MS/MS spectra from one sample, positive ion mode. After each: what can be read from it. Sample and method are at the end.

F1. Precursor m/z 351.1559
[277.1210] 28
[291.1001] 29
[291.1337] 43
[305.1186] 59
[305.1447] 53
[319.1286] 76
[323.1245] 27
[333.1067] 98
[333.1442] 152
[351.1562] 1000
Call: Best ion formula, uncertain: C20H24NaO4+. This scan alone may not settle the call. Eluted at 2.7 min.

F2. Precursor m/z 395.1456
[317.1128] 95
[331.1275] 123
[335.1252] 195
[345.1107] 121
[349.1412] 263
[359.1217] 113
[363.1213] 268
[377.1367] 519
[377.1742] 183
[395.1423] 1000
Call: Best ion formula, uncertain: C21H24NaO6+. This scan alone may not settle the call. Eluted at 2.8 min.

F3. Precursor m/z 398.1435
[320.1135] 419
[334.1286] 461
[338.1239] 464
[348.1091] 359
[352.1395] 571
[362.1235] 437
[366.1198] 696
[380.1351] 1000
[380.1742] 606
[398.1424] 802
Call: Best ion formula, uncertain: C18H24NO9+. The call may need more than this one scan. Eluted at 2.8 min.

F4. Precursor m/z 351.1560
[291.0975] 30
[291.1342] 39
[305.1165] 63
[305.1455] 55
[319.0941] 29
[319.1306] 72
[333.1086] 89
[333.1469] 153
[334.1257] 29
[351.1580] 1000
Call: Losses from the precursor: C2H4O2 to 291.1342. Eluted at 2.8 min.

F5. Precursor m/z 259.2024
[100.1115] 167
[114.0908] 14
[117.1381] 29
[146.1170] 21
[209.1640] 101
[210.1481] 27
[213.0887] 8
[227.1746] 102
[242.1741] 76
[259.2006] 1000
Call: Losses from the precursor: NH3 to 242.1741, CH4O to 227.1746. Low-mass fragments fit 146.1170 C7H16NO2+, 117.1381 C6H17N2+, 114.0908 C6H12NO+, 100.1115 C6H14N+. Eluted at 2.8 min.

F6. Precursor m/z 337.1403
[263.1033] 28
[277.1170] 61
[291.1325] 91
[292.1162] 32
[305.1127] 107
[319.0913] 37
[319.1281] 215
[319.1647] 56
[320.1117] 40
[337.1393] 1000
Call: Losses from the precursor: H2O to 319.1281, CH4O to 305.1127. Eluted at 2.8 min.

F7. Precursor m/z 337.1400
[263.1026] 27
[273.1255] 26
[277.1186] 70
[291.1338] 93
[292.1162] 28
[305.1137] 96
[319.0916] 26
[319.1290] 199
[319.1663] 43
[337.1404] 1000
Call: Formula candidates: C14H26O7P+ (60% of fragment height); C19H22NaO4+ (60% of fragment height). Losses from the precursor: H2O to 319.1290, CH4O to 305.1137, CH2O2 to 291.1338, C2H4O2 to 277.1186. Eluted at 2.8 min.

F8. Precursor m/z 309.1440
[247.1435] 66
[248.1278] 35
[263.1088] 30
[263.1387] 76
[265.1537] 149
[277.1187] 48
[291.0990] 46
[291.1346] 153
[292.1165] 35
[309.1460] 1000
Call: Losses from the precursor: NH3 to 292.1165, CO2 to 265.1537, CH2O2 to 263.1387. Eluted at 2.8 min.

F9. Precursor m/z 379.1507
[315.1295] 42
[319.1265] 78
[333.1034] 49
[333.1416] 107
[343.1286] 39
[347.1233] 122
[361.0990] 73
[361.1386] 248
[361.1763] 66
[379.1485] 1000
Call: Best ion formula, uncertain: C21H24NaO5+. This scan alone may not settle the call. Eluted at 2.9 min.

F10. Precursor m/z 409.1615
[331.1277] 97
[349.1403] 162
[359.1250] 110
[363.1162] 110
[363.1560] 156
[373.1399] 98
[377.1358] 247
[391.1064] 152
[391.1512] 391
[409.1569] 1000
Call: Losses from the precursor: H2O to 391.1512, 2 H2O to 373.1399, CH2O2 to 363.1560, C2H4O2 to 349.1403. Eluted at 2.9 min.

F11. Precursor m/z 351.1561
[261.1250] 38
[277.1172] 35
[291.0972] 35 C17H16NaO3+
[291.1338] 58 C18H20NaO2+
[305.1127] 71 C18H18NaO3+
[305.1493] 64 C19H22NaO2+
[319.1290] 95 C19H20NaO3+
[333.1083] 98
[333.1453] 182 C20H22NaO3+
[351.1565] 1000 C20H24NaO4+ (precursor)
Call: Composition C20H24NaO4+; not identified further. This scan alone may not settle the call. Eluted at 2.9 min.

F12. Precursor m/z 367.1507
[307.1278] 102
[317.1122] 60
[321.1436] 156 C19H22NaO3+
[331.1269] 64
[335.1234] 220 C19H20NaO4+
[349.1021] 78
[349.1398] 355 C20H22NaO4+
[349.1776] 88
[350.1259] 56
[367.1495] 1000 C20H24NaO5+ (precursor)
Call: Best ion formula, uncertain: C20H24NaO5+. This scan alone may not settle the call. Eluted at 3.0 min.

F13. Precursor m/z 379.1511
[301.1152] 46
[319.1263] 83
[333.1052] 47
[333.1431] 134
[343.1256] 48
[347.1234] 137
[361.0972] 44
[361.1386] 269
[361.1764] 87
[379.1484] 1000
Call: Best ion formula, uncertain: C21H24NaO5+. This scan alone may not settle the call. Eluted at 3.1 min.

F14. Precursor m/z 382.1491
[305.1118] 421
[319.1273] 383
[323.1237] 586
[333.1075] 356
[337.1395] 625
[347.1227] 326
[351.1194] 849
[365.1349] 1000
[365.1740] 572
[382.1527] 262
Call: Reads as metal adduct ion. Eluted at 3.1 min.

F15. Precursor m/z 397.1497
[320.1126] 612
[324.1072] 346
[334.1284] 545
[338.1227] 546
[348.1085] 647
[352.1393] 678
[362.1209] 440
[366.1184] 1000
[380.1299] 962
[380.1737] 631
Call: Reads as metal adduct ion. This scan alone may not settle the call. Eluted at 3.3 min.

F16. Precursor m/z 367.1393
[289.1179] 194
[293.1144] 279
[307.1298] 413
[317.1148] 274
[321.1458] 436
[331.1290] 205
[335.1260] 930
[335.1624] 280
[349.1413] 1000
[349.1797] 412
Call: Reads as metal adduct ion. Eluted at 3.3 min.

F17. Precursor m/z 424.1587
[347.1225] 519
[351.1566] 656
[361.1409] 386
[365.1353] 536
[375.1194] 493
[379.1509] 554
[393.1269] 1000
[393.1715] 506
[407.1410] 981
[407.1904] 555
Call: No annotation. Eluted at 3.4 min.

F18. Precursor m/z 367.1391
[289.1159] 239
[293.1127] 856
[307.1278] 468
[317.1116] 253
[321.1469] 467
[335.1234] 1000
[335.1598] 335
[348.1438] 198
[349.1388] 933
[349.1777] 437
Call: Reads as metal adduct ion. Eluted at 3.6 min.

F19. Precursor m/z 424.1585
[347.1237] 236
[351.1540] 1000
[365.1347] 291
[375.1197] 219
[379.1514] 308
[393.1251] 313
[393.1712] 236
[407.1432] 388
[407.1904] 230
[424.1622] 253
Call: No annotation. Eluted at 3.7 min.

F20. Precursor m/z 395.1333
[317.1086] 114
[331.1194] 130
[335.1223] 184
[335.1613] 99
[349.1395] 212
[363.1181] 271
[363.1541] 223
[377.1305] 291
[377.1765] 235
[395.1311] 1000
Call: Composition C19H23O9+; not identified further. This scan alone may not settle the call. Eluted at 3.7 min.

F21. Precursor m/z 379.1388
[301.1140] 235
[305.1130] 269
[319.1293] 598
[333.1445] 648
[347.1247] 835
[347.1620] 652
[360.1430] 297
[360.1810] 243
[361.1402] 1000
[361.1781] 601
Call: Best ion formula, uncertain: C19H23O8+. This scan alone may not settle the call. Eluted at 3.7 min.

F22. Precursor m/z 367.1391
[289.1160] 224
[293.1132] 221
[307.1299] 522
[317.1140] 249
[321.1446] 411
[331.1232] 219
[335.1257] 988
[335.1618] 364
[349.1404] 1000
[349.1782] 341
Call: Best ion formula, uncertain: C18H23O8+. This scan alone may not settle the call. Eluted at 3.7 min.

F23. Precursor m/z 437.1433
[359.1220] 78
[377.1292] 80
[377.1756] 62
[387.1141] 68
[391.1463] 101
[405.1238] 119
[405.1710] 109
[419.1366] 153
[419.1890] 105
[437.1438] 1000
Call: Best ion formula, uncertain: C21H25O10+. This scan alone may not settle the call. Eluted at 3.8 min.

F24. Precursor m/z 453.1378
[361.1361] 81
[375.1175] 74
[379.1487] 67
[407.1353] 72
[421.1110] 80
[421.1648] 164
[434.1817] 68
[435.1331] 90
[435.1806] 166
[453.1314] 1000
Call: Losses from the precursor: CH4O to 421.1110. Eluted at 3.8 min.

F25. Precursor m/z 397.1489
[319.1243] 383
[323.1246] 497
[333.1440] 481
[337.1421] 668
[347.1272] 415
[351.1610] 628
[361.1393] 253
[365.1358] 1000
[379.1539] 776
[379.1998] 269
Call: Reads as metal adduct ion. Eluted at 3.8 min.

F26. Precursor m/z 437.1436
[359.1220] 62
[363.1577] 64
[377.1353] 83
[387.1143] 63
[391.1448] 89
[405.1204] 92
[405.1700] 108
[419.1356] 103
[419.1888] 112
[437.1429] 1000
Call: Best ion formula, uncertain: C21H25O10+. This scan alone may not settle the call. Eluted at 3.8 min.

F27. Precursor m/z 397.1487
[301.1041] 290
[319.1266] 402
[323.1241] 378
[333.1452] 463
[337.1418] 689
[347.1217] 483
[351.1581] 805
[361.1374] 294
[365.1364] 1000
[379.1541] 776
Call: Reads as metal adduct ion. Eluted at 3.9 min.

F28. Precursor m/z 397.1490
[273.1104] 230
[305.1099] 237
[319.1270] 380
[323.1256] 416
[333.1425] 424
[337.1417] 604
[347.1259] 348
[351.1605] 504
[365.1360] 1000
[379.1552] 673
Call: Reads as metal adduct ion. Eluted at 3.9 min.

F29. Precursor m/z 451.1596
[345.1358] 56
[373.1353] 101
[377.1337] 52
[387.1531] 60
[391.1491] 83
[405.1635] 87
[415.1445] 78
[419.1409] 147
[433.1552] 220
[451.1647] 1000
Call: Unassigned. Eluted at 4.0 min.

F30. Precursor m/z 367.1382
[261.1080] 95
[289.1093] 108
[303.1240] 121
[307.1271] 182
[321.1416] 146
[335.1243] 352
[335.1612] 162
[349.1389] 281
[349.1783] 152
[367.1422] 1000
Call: No confident match or formula. Eluted at 4.0 min.

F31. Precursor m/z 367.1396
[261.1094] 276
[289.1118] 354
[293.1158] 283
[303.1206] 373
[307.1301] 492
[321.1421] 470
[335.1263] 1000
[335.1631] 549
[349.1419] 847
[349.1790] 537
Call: No confident match or formula. Eluted at 4.0 min.

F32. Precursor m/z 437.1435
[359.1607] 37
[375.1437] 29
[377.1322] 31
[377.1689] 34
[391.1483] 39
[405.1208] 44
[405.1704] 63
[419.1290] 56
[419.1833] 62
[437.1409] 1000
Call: Composition C21H25O10+; not identified further. This scan alone may not settle the call. Eluted at 4.1 min.

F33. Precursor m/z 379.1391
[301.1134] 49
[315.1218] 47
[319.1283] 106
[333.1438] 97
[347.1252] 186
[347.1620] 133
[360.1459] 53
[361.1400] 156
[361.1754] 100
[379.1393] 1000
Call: Losses from the precursor: CH2O2 + H2O to 315.1218. Eluted at 4.1 min.

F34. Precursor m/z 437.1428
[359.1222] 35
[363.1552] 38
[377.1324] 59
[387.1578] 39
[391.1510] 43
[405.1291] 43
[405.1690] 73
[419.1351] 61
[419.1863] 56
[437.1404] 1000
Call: Composition C21H25O10+; not identified further. This scan alone may not settle the call. Eluted at 4.1 min.

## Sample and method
Source given for the study: environmental samples
Mass spectrometer: Q Exactive
Material: deep seawater dissolved organic matter
Setting: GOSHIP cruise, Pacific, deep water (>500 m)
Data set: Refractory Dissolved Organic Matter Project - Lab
